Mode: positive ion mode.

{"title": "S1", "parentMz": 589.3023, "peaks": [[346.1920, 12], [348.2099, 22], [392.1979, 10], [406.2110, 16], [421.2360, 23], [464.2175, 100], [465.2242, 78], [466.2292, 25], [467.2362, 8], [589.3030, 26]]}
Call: Likely formula C33H40N4O6 ([M+H]+, ion C33H41N4O6+). Class: Tetrapyrroles and derivatives. Retention time: 304 s.
Peaks:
  346.1920 C22H24N3O+
  348.2099 C24H28O2+•
  392.1979 C23H26N3O3+
  406.2110 C21H30N2O6+•
  421.2360 C22H33N2O6+
  464.2175 C26H30N3O5+
  589.3030 precursor
Candidates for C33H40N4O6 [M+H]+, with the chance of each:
  CC=C1C(=CC2=NC(=Cc3[nH]c(CC4NC(=O)C(CC)=C4C)c(C)c3CCC(=O)O)C(CCC(=O)O)=C2C)NC(=O)C1C (in silico) 0.13
  none of these 0.87

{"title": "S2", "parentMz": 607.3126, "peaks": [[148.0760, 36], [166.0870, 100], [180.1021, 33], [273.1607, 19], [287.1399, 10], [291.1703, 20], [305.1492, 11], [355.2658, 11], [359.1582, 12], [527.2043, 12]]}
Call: Best ion formula, uncertain: C33H43N4O7+. Class: Tetrapyrroles and derivatives. Retention time: 313 s.
Peaks:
  148.0760 C9H10NO+
  166.0870 C9H12NO2+
  180.1021 C10H14NO2+
  273.1607 C16H21N2O2+
  287.1399 C16H19N2O3+
  291.1703 C16H23N2O3+
  305.1492 C16H21N2O4+
  359.1582 C14H23N4O7+

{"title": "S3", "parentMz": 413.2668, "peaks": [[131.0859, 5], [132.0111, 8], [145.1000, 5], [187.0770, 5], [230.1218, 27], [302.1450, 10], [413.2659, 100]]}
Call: Best ion formula, uncertain: C24H38NaO4+. This scan alone may not settle the call. Retention time: 313 s.

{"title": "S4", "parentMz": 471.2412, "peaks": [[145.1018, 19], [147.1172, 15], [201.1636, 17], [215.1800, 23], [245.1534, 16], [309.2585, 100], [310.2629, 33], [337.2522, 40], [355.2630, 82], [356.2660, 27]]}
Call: Likely formula C24H38O7S ([M+H]+, ion C24H39O7S+). Class: Steroids and steroid derivatives. Retention time: 323 s.
Peaks:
  145.1018 C11H13+
  147.1172 C11H15+
  201.1636 C15H21+
  215.1800 C16H23+
  245.1534 C16H21O2+
  309.2585 C23H33+
Candidates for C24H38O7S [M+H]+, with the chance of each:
  CC(CCC(=O)O)C1CCC2C3CCC4CC(OS(=O)(=O)O)CCC4(C)C3CC(=O)C12C (in silico) 0.13
  none of these 0.87

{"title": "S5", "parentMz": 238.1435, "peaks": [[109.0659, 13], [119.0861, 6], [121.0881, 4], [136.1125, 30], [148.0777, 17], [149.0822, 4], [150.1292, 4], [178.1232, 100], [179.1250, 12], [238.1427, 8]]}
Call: Likely formula C13H19NO3 ([M+H]+, ion C13H20NO3+). This scan alone may not settle the call. Retention time: 324 s.
Peaks:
  109.0659 C7H9O+
  119.0861 C9H11+
  136.1125 C9H14N+
  178.1232 C11H16NO+
  238.1427 precursor

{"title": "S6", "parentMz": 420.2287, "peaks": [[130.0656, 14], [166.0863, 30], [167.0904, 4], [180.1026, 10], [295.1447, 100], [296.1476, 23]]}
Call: Best ion formula, uncertain: C25H30N3O3+. Retention time: 328 s.
Peaks:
  130.0656 C9H8N+
  166.0863 C9H12NO2+
  180.1026 C10H14NO2+
  295.1447 C18H19N2O2+

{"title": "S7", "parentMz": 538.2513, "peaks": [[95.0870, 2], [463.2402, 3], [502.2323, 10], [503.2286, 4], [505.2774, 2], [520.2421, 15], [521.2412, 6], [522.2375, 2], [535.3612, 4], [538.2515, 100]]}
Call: Best ion formula, uncertain: C30H34F2N3O4+. This scan alone may not settle the call. Retention time: 329 s.
Peaks:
  502.2323 C30H30F2N3O2+
  520.2421 C30H32F2N3O3+
  538.2515 precursor
Candidates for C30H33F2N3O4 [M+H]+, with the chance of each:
  CC(C)(O)c1ccc(CN2CCC(c3ccc4ncc(C5CCC(=O)NC5=O)cc4c3F)C(C)(O)C2)cc1F 0.14
  Cc1cccc(C(F)F)c1Oc1ccc(C(C)(C)O)cc1-c1cn(C)c(=O)c2[nH]c(C(=O)NC(C)(C)C)cc12 0.04
  none of these 0.82

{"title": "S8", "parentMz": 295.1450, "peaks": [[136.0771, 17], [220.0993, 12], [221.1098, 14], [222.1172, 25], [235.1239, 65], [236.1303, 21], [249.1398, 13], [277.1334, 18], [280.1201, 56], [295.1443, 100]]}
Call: Likely formula C18H18N2O2 ([M+H]+, ion C18H19N2O2+). Retention time: 330 s.

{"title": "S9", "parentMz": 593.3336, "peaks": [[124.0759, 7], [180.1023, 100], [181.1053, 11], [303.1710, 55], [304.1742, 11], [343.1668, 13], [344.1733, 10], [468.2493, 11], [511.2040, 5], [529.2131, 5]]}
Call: [M+H]+ of C33H44N4O6; best candidate, uncertain: Urobilinogen, CCC1=C(C)C(Cc2[nH]c(Cc3[nH]c(CC4NC(=O)C(C)=C4CC)c(C)c3CCC(=O)O)c(CCC(=O)O)c2C)NC1=O. Class: Tetrapyrroles and derivatives. Retention time: 343 s.
Peaks:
  124.0759 C7H10NO+
  180.1023 C10H14NO2+
  303.1710 C17H23N2O3+
  343.1668 C19H23N2O4+
  468.2493 C26H34N3O5+
Candidates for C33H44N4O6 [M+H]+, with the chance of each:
  Urobilinogen, CCC1=C(C)C(Cc2[nH]c(Cc3[nH]c(CC4NC(=O)C(C)=C4CC)c(C)c3CCC(=O)O)c(CCC(=O)O)c2C)NC1=O 0.68
  CCC1=C(C)C(Cc2[nH]c(Cc3[nH]c(CC4NC(=O)C(CC)=C4C)c(C)c3CCC(=O)O)c(CCC(=O)O)c2C)NC1=O 0.06
  none of these 0.26

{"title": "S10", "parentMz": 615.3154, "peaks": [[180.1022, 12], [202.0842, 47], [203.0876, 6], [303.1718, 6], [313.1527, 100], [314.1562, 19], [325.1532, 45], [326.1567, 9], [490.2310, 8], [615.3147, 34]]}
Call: [M+Na]+ of C33H44N4O6, probably Urobilinogen, CCC1=C(C)C(Cc2[nH]c(Cc3[nH]c(CC4NC(=O)C(C)=C4CC)c(C)c3CCC(=O)O)c(CCC(=O)O)c2C)NC1=O. Class: Tetrapyrroles and derivatives. Retention time: 346 s.
Peaks:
  180.1022 C10H14NO2+
  202.0842 C10H13NNaO2+
  325.1532 C17H22N2NaO3+
  490.2310 C26H33N3NaO5+
  615.3147 precursor
Candidates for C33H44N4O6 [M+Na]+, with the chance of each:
  Urobilinogen, CCC1=C(C)C(Cc2[nH]c(Cc3[nH]c(CC4NC(=O)C(C)=C4CC)c(C)c3CCC(=O)O)c(CCC(=O)O)c2C)NC1=O 0.71
  CCC1=C(C)C(Cc2[nH]c(Cc3[nH]c(CC4NC(=O)C(CC)=C4C)c(C)c3CCC(=O)O)c(CCC(=O)O)c2C)NC1=O 0.08
  none of these 0.21

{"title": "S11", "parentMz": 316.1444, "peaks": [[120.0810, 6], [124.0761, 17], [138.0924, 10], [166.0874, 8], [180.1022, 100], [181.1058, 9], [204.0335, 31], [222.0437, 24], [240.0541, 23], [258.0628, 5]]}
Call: Probably not a sample metabolite as such: calcium adduct ion, CaC13H26NO5+. Retention time: 347 s.

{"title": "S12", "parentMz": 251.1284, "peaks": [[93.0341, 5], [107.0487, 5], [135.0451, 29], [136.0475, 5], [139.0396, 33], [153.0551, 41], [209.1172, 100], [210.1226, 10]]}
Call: Likely formula C14H18O4 ([M+H]+, ion C14H19O4+). Retention time: 351 s.
Peaks:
  93.0341 C6H5O+
  107.0487 C7H7O+
  135.0451 C8H7O2+
  139.0396 C7H7O3+
  153.0551 C8H9O3+
  209.1172 C12H17O3+

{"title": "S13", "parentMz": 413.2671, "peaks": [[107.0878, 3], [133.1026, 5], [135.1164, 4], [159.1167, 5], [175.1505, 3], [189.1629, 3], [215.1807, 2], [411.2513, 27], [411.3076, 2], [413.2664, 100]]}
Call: Likely formula C24H38O4 ([M+Na]+, ion C24H38NaO4+). Retention time: 354 s.

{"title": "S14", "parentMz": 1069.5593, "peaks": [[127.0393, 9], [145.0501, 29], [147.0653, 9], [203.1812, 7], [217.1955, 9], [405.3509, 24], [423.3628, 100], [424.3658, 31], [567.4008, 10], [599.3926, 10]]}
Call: [M+H]+ of C54H84O21; probably Soyasaponin bg, CC1=C(O)C(=O)CC(OC2CC(C)(C)CC3C4=CCC5C6(C)CCC(OC7OC(C(=O)O)C(O)C(O)C7OC7OC(CO)C(O)C(O)C7OC7OC(C)C(O)C(O)C7O)C(C)(CO)C6CCC5(C)C4(C)CCC23C)O1 or a near isomer. Retention time: 358 s.
Peaks:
  127.0393 C6H7O3+
  145.0501 C6H9O4+
  147.0653 C6H11O4+
  217.1955 C16H25+
  405.3509 C30H45+
  423.3628 C30H47O+
Candidates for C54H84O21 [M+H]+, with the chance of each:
  Soyasaponin bg, CC1=C(O)C(=O)CC(OC2CC(C)(C)CC3C4=CCC5C6(C)CCC(OC7OC(C(=O)O)C(O)C(O)C7OC7OC(CO)C(O)C(O)C7OC7OC(C)C(O)C(O)C7O)C(C)(CO)C6CCC5(C)C4(C)CCC23C)O1 0.71
  none of these 0.29

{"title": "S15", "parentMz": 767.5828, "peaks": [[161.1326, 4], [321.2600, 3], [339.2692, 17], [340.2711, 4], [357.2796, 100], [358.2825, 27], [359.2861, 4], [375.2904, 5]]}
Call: [M+H]+ of C48H78O7; a weak lead is CC(CCC(=O)OC1CCC2(C)C(CCC3C2CC(O)C2(C)C(C(C)CCC(=O)O)CCC32)C1)C1CCC2C3CCC4CC(O)CCC4(C)C3CC(O)C12C or something close to it. Class: Steroids and steroid derivatives. Retention time: 361 s.
Peaks:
  339.2692 C24H35O+
  357.2796 C24H37O2+
  375.2904 C24H39O3+
Candidates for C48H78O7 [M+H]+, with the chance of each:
  CC(CCC(=O)OC1CCC2(C)C(C1)CC(O)C1C2CCC2(C)C(C(C)CCC(=O)O)CCC12)C1CCC2C3C(O)CC4CC(O)CCC4(C)C3CCC12C 0.12
  CC(CCC(=O)OC1CCC2(C)C(CCC3C2CC(O)C2(C)C(C(C)CCC(=O)O)CCC32)C1)C1CCC2C3CCC4CC(O)CCC4(C)C3CC(O)C12C 0.08
  CC(CCC(=O)O)C1CCC2C3C(O)CC4CC(OC(=O)CCC(C)C5CCC6C7CCC8CC(O)CCC8(C)C7CC(O)C56C)CCC4(C)C3CCC12C 0.03
  CC(CCC(=O)OC1CCC2(C)C(C1)CC(O)C1C2CCC2(C)C(C(C)CCC(=O)O)CCC12)C1CCC2C3CC(O)C4CC(O)CCC4(C)C3CCC12C 0.03
  CC(CCC(=O)OC1CC2CC(O)CCC2(C)C2CCC3(C)C(C(C)CCC(=O)O)CCC3C12)C1CCC2C3C(O)CC4CC(O)CCC4(C)C3CCC12C 0.03
  none of these 0.71

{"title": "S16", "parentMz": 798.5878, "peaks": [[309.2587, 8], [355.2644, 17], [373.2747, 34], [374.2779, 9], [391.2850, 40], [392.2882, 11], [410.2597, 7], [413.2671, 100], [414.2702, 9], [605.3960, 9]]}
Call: Ion formula C48H80NO8+; adduct and structure open. Another ion of the same compound would help confirm this. Retention time: 365 s.

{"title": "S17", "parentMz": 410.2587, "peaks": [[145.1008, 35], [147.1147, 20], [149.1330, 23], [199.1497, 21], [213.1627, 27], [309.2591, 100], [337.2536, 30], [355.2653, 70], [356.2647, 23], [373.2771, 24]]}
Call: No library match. Formula: undetermined. Small ions: 149.1330 C11H17+. Retention time: 366 s.

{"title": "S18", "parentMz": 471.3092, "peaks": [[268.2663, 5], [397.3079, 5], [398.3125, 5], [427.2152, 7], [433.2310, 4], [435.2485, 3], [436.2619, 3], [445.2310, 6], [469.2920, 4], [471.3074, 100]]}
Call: Ion formula C27H44NaO5+; adduct and structure open. Another ion of the same compound would help confirm this. Retention time: 368 s.

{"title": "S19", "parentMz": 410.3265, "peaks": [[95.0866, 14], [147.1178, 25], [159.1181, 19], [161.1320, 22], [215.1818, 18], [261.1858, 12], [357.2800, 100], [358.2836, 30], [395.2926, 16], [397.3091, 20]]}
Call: Ion formula C24H44NO4+; adduct and structure open. Class: Steroids and steroid derivatives. This scan alone may not settle the call. Retention time: 387 s.
Peaks:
  95.0866 C7H11+
  147.1178 C11H15+
  159.1181 C12H15+
  161.1320 C12H17+
  357.2800 C24H37O2+
Candidates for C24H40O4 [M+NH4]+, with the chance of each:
  Hyodeoxycholic acid, CC(CCC(=O)O)C1CCC2C3CC(O)C4CC(O)CCC4(C)C3CCC12C 0.07
  Deoxycholic acid, CC(CCC(=O)O)C1CCC2C3CCC4CC(O)CCC4(C)C3CC(O)C12C 0.05
  none of these 0.88

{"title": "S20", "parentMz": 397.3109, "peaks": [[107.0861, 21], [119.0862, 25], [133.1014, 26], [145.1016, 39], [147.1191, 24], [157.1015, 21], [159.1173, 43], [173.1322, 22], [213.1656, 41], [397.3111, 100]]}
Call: Ion formula C27H41O2+; adduct and structure open. This scan alone may not settle the call. Retention time: 388 s.
Peaks:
  107.0861 C8H11+
  119.0862 C9H11+
  133.1014 C10H13+
  145.1016 C11H13+
  157.1015 C12H13+
  159.1173 C12H15+
  173.1322 C13H17+
  397.3111 precursor

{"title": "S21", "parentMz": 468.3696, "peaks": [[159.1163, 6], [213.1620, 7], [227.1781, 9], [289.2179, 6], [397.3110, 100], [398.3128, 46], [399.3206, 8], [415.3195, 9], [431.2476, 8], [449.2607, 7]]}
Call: [M+NH4]+ of C27H46O5; probably trihydroxycholestanoic acid, CC(CCCC(C)C1CCC2C3C(O)CC4CC(O)CCC4(C)C3CC(O)C12C)C(=O)O or a near isomer. Class: Steroids and steroid derivatives. This scan alone may not settle the call. Retention time: 389 s.
Peaks:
  159.1163 C12H15+
  397.3110 C27H41O2+
Candidates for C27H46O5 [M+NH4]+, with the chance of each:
  trihydroxycholestanoic acid, CC(CCCC(C)C1CCC2C3C(O)CC4CC(O)CCC4(C)C3CC(O)C12C)C(=O)O 0.10
  CCCC1C(O)C2C(CC(O)C3(C)C(C(C)CCC(=O)O)CCC23)C2(C)CCC(O)CC12 0.06
  1beta,3alpha,7alpha-trihydroxy-5beta-cholestan-26-oic acid, CC(CCCC(C)C1CCC2C3C(O)CC4CC(O)CC(O)C4(C)C3CCC12C)C(=O)O 0.05
  CC(CCCC(C)C1CC(O)C2C3C(O)CC4CC(O)CCC4(C)C3CCC12C)C(=O)O 0.04
  none of these 0.75

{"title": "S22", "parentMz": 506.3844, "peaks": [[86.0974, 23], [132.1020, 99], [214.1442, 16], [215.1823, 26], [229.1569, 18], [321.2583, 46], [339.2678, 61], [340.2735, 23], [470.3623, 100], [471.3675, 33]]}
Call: [M+H]+ of C30H51NO5; probably leucinodeoxycholic acid, CC(C)CC(NC(=O)CCC(C)C1CCC2C3CCC4CC(O)CCC4(C)C3CC(O)C12C)C(=O)O or a near isomer. Retention time: 396 s.

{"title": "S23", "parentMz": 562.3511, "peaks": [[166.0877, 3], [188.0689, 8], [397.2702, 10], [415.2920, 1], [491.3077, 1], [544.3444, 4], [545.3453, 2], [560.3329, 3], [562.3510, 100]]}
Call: Ion formula C33H49NNaO5+; adduct and structure open. This scan alone may not settle the call. Retention time: 400 s.

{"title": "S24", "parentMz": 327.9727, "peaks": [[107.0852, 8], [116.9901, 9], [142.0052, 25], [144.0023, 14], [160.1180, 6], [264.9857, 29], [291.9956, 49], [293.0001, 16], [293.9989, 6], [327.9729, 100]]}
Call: Likely formula C9H5Cl2F6NO ([M+H]+, ion C9H6Cl2F6NO+). Retention time: 405 s.
Peaks:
  116.9901 C5H3ClF+
  142.0052 C6H5ClNO+
  264.9857 C8H4ClF6O+
  291.9956 C9H5ClF6NO+
  327.9729 precursor
Candidates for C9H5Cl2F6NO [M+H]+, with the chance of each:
  2,5-dichloro-4-(1,1,2,3,3,3-hexafluoropropoxy)aniline, Nc1cc(Cl)c(OC(F)(F)C(F)C(F)(F)F)cc1Cl 0.48
  Nc1c(Cl)cc(OC(F)(F)C(F)C(F)(F)F)cc1Cl (in silico) 0.03
  none of these 0.49

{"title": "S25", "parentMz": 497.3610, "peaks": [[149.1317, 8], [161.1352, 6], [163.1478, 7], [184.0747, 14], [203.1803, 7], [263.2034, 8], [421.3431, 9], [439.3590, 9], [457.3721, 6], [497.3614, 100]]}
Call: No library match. Formula: undetermined. Retention time: 406 s.

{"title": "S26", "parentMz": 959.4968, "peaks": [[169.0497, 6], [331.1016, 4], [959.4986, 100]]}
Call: Likely formula C49H76O17 ([M+Na]+, ion C49H76NaO17+). Another ion of the same compound would help confirm this. Retention time: 418 s.
Peaks:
  169.0497 C8H9O4+
  331.1016 C12H20NaO9+
  959.4986 precursor

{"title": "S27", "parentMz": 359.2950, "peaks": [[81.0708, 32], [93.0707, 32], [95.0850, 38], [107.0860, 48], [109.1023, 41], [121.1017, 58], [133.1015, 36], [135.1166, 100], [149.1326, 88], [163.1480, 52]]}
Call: [M+H-H2O]+ of C24H40O3; a weak lead is Lithocholic acid, CC(CCC(=O)O)C1CCC2C3CCC4CC(O)CCC4(C)C3CCC12C or something close to it. Class: Steroids and steroid derivatives. Retention time: 437 s.
Peaks:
  81.0708 C6H9+
  93.0707 C7H9+
  95.0850 C7H11+
  107.0860 C8H11+
  109.1023 C8H13+
  121.1017 C9H13+
  133.1015 C10H13+
  135.1166 C10H15+
  149.1326 C11H17+
  163.1480 C12H19+
Candidates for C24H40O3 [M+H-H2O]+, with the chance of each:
  Lithocholic acid, CC(CCC(=O)O)C1CCC2C3CCC4CC(O)CCC4(C)C3CCC12C 0.47
  CC(CCC(=O)O)C1CCC2C3CCC4CCCC(O)C4(C)C3CCC12C 0.04
  CC(CCC1CCC2C3CCC4CC(O)CCC4(C)C3CCC12C)C(=O)O 0.03
  none of these 0.46

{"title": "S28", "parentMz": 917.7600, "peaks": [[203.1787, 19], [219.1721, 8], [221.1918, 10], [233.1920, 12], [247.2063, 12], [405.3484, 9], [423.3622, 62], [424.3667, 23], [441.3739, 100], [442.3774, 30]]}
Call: Ion formula C60H101O6+; adduct and structure open. This scan alone may not settle the call. Retention time: 459 s.
Peaks:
  247.2063 C17H27O+
  423.3622 C30H47O+
  441.3739 C30H49O2+

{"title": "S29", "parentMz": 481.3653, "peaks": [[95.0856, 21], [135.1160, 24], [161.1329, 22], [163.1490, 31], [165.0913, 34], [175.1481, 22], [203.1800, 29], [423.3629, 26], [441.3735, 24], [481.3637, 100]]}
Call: Likely formula C30H50O3 ([M+Na]+, ion C30H50NaO3+). Retention time: 459 s.
Peaks:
  95.0856 C7H11+
  161.1329 C12H17+
  163.1490 C12H19+
  165.0913 C10H13O2+
  175.1481 C13H19+
  203.1800 C15H23+
  423.3629 C30H47O+
  441.3735 C30H49O2+
  481.3637 precursor

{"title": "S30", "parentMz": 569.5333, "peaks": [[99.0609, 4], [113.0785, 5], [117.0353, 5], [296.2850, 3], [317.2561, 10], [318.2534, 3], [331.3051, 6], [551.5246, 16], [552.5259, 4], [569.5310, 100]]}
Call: Likely inorganic or metal-containing ion. This scan alone may not settle the call. Retention time: 519 s.

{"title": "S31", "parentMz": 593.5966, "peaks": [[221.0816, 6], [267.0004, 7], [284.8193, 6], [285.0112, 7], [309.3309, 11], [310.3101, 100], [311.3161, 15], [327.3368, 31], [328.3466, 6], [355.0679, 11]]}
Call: Best ion formula, uncertain: C38H77N2O2+. This spectrum alone may not be enough to confirm it. Retention time: 552 s.
Peaks:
  310.3101 C20H40NO+
  327.3368 C20H43N2O+
Candidates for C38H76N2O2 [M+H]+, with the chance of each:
  CCCCCCCCCCCCCCCCCC(=O)NCCNC(=O)CCCCCCCCCCCCCCCCC 0.36
  none of these 0.64

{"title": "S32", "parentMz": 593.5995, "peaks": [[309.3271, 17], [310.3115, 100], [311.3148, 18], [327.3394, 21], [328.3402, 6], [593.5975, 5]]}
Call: [M+H]+ of C38H76N2O2; probably CCCCCCCCCCCCCCCCCC(=O)NCCNC(=O)CCCCCCCCCCCCCCCCC or a near isomer. Class: Fatty Acyls. Retention time: 578 s.
Peaks:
  309.3271 C20H41N2+
  310.3115 C20H40NO+
  593.5975 precursor
Candidates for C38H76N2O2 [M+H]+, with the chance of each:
  CCCCCCCCCCCCCCCCCC(=O)NCCNC(=O)CCCCCCCCCCCCCCCCC 0.75
  none of these 0.25

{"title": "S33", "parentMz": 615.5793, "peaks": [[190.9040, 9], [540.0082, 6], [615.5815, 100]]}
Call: Ion formula C38H76N2NaO2+; adduct and structure open. Another ion of the same compound would help confirm this. Retention time: 582 s.

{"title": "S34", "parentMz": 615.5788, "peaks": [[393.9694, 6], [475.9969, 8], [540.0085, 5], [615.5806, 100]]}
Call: Ion formula C38H76N2NaO2+; adduct and structure open. Another ion of the same compound would help confirm this. Retention time: 584 s.

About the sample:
Organism: Acinonyx jubatus
Mass spectrometer: maXis
Sample metadata: material: feces; method: C18 positive ESI maXis; health: healthy; treatment: original diet (Special Beef)
Dataset: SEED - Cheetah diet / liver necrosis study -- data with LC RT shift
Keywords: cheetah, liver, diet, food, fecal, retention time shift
